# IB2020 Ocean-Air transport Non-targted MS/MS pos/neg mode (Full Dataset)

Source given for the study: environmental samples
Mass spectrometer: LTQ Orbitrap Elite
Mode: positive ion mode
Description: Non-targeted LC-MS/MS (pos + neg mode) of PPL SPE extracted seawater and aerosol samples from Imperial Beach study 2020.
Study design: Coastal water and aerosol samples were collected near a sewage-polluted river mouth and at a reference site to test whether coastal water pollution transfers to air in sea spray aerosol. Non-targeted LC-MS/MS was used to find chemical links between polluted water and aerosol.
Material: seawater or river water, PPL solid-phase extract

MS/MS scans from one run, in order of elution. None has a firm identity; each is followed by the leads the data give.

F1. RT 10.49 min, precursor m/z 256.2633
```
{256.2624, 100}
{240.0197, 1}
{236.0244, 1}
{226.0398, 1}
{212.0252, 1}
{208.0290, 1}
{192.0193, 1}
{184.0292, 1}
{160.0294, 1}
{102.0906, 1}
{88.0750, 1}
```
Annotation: Tentative composition C16H34NO+. This scan alone may not settle the call.

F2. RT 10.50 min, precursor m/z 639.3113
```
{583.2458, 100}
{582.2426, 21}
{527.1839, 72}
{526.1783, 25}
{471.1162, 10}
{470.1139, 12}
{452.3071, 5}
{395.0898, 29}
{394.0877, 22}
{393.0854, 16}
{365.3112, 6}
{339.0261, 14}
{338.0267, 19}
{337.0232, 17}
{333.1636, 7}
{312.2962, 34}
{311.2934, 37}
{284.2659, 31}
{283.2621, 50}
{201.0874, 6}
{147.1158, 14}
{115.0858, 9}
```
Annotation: Tentative composition C33H51O8P2+. What was isolated is the M+2 isotope of that ion.

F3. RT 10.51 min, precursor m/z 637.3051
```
{581.2398, 100} [C29H43O8P2+ (C4H8 lost)]
{525.1771, 76} [C25H35O8P2+]
{509.3177, 3}
{496.4417, 7}
{469.1165, 16} [C21H27O8P2+]
{458.2363, 3}
{393.0844, 48} [C15H23O8P2+]
{337.0224, 29} [C11H15O8P2+]
{309.2780, 3}
{295.1074, 4} [C15H20O4P+]
{283.2606, 5}
{239.0449, 5} [C11H12O4P+]
{235.1292, 2}
{184.0726, 8}
{147.1161, 7} [C11H15+]
{133.0996, 3}
{57.0696, 3}
```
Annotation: [M+H]+ of C33H50O8P2; best candidate, uncertain: CC(C)(C)c1ccc(OP2(=O)OCC3(CO2)COP(=O)(Oc2ccc(C(C)(C)C)cc2C(C)(C)C)OC3)c(C(C)(C)C)c1. Estimated probability 0.64.
Candidates for C33H50O8P2 [M+H]+, with the chance of each: CC(C)(C)c1ccc(OP2(=O)OCC3(CO2)COP(=O)(Oc2ccc(C(C)(C)C)cc2C(C)(C)C)OC3)c(C(C)(C)C)c1: 0.64 | other: 0.36
